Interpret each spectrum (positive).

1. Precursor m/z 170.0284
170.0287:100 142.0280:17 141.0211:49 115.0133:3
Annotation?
Probably not a sample metabolite as such: calcium adduct ion, CaC9H8N+. Estimated probability 0.57. RT 2.6 min.

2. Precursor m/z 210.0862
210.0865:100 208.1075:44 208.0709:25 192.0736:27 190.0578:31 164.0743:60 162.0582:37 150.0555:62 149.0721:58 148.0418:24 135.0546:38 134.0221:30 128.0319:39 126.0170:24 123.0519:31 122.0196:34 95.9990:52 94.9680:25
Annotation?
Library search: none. Formula: undetermined. Precursor loses C2H5NO2 to 135.0546. RT 1.2 min.

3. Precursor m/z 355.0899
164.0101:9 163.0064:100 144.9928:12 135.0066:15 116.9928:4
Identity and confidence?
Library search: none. Formula candidates: C16H14F3N2O4+, score 0.17. RT 1.3 min.

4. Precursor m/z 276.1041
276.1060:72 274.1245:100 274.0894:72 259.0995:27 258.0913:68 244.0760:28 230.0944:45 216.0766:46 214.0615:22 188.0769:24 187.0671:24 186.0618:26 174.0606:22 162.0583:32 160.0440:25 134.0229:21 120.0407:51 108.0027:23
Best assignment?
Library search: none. Formula: undetermined. Precursor loses H2O to 258.0913, CH4O to 244.0760. RT 2.4 min.

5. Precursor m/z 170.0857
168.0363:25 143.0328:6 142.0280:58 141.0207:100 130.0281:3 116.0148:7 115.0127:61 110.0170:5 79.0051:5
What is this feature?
Probably not a sample metabolite as such: calcium adduct ion, CaC7H16NO+. Estimated probability 0.65. RT 2.7 min.

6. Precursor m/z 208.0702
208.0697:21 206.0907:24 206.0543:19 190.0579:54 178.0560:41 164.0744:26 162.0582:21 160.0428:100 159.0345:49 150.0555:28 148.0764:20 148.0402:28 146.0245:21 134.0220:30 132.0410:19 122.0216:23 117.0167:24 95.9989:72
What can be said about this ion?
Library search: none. Formula: undetermined. Precursor loses H2O to 190.0579. RT 1.3 min.

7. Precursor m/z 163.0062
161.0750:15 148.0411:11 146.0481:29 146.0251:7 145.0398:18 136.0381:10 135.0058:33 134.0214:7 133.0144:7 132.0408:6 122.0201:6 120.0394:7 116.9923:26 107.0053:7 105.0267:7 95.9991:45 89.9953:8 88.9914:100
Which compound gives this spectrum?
Likely metal adduct ion. Estimated probability 0.52. RT 1.9 min.

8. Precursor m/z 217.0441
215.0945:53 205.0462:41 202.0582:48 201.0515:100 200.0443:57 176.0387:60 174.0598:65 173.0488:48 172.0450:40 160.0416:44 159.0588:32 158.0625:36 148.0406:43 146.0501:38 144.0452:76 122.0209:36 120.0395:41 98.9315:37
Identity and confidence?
Likely inorganic or metal-containing ion. This scan alone may not settle the call. Estimated probability 0.78. RT 2.2 min.

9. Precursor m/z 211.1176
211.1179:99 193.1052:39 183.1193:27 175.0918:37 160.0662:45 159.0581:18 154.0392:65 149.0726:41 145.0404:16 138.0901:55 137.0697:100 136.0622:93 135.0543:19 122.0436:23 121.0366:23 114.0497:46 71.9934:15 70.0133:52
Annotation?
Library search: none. Formula: undetermined. Precursor loses H2O to 193.1052. RT 2.7 min.

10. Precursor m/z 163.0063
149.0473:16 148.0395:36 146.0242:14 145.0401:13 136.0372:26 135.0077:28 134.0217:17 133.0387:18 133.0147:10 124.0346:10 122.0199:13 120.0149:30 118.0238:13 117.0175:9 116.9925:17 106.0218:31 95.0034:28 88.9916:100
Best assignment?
Likely metal adduct ion. Estimated probability 0.54. RT 1.3 min.

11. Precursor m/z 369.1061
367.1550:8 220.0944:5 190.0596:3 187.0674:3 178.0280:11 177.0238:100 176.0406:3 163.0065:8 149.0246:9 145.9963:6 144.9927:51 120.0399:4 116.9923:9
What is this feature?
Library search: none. Formula candidates: C17H16F3N2O4+, score 0.14. RT 2.7 min.

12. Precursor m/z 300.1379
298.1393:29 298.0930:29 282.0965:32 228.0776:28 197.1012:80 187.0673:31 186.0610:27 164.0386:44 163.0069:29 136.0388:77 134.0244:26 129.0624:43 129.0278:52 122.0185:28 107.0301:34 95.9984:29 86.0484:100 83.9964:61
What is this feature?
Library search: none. Formula: undetermined. RT 1.6 min.

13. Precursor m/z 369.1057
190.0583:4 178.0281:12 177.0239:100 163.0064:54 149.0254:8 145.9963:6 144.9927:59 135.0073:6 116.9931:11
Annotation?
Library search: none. Formula candidates: C17H16F3N2O4+, score 0.08. RT 1.8 min.

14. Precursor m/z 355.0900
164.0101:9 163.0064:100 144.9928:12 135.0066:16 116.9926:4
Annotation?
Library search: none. Formula candidates: C16H14F3N2O4+, score 0.17. RT 1.9 min.

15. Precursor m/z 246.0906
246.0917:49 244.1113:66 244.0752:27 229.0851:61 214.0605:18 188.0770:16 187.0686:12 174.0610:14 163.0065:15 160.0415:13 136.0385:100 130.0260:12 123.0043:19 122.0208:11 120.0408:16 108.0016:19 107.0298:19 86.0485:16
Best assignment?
Probably not a sample metabolite as such: calcium adduct ion, CaC9H17N3ONa+. Estimated probability 0.56. RT 1.8 min.

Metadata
Organism or sample type: Paenibacillus peoriae
Acquired on: impact HD
Extract: 50% methanol in water
Material: ground coffee culture extract
Time: day 4
Title: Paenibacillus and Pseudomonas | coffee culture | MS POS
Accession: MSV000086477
